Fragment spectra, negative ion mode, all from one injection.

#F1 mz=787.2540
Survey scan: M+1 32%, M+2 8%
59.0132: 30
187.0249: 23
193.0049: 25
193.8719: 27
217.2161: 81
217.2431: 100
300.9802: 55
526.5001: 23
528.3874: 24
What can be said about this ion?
Tentative composition C31H47O23-. A better scan would help confirm this. Much of the strong signal is not assigned to this ion. It comes off at 293 s. Energy setting: 40.

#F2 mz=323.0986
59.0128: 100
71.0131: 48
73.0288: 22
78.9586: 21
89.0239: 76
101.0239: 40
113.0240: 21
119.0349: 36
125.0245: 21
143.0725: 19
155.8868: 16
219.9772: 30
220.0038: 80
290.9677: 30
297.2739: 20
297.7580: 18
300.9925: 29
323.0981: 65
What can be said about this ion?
No confident match or formula. The spectrum may be mixed. It comes off at 293 s. Energy setting: 40.

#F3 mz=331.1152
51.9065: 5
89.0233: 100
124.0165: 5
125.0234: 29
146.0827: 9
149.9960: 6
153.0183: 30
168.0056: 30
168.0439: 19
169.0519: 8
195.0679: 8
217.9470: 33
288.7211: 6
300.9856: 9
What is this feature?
No confident match or formula. The spectrum may be mixed. It comes off at 293 s. Energy setting: 40.

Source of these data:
Source: Triticum aestivum
MS platform: Thermo Q Exactive HF-X Orbitrap
Material: grain
Extract: 80% methanol
Strain: Zhengmai 7698
Method: negative polarity, C18
Sample: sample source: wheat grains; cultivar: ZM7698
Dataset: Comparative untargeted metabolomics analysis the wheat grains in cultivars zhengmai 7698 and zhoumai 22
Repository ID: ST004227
